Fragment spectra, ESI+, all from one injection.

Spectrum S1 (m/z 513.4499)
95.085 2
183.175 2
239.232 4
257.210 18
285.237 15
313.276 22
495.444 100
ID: Tentative composition C31H61O5+. Observed at 6.7 min.
Fragment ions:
  m/z 257.210 C15H29O3+
  m/z 313.276 C19H37O3+
  m/z 495.444 C31H59O4+

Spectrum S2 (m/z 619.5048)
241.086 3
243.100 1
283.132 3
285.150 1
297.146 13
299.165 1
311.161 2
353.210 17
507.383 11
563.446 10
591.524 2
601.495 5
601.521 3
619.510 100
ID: Neutral losses: H2O to 601.495, C4H8 to 563.446. Candidate ion formulas, none certain: C37H67N2O5+, score 0.55; C40H68NaO3+, score 0.32. The first would be C37H66N2O5 as [M+H]+. Under C37H67N2O5+: main product ions: 601.495 C37H65N2O4+, 563.446 C33H59N2O5+, 507.383 C29H51N2O5+, 353.210 C18H29N2O5+, 311.161 C15H23N2O5+, 299.165 C19H23O3+, 297.146 C14H21N2O5+, 285.150 C18H21O3+, 283.132 C18H19O3+, 241.086 C15H13O3+. Observed at 6.8 min.

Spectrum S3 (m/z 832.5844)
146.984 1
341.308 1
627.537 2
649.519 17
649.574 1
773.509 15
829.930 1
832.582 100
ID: Ion C46H84NNaO8P+, likely [M+Na]+ of C46H84NO8P; structure open. Class: Glycerophospholipids. Observed at 6.8 min.
Fragment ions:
  m/z 146.984 C4H4O4P+
  m/z 773.509 C43H75NaO8P+
  m/z 832.582 C46H84NNaO8P+ (precursor)

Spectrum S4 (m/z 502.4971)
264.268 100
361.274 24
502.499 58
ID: Tentative composition C34H64NO+. Observed at 6.8 min.
Fragment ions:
  m/z 264.268 C18H34N+
  m/z 502.499 C34H64NO+ (precursor)

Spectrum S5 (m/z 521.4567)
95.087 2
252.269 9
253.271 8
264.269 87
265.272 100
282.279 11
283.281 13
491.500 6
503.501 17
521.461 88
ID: Tentative composition C33H61O4+. This ion alone may not settle the call. Some main peaks are unassigned, so the spectrum may be mixed. Observed at 6.8 min.

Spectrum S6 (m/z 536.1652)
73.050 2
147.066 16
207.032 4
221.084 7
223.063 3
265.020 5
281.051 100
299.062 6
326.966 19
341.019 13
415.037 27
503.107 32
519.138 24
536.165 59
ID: Reads as siloxane background ion. Observed at 6.8 min.

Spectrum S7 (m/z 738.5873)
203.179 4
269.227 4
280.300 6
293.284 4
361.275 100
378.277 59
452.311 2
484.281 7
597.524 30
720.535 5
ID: Candidate ion formulas, none certain: C43H80NO8+, score 0.83. The first would be C43H79NO8 as [M+H]+. Under C43H80NO8+: peaks explained: 597.524 C40H69O3+, 361.275 C23H37O3+, 280.300 C19H38N+, 203.179 C15H23+. Observed at 6.8 min.

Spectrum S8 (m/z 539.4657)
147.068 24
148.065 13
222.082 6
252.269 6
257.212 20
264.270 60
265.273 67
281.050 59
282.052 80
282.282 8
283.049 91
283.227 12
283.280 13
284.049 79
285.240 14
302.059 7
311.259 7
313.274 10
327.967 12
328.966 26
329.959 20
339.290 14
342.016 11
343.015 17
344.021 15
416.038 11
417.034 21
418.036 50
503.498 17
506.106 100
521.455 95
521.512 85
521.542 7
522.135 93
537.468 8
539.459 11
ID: Tentative composition C33H63O5+. Some main peaks are unassigned, so the spectrum may be mixed. Observed at 6.9 min.

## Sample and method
Species named by the depositors: Homo sapiens/Rattus norvegicus
Method: QTOF positive mode
Title: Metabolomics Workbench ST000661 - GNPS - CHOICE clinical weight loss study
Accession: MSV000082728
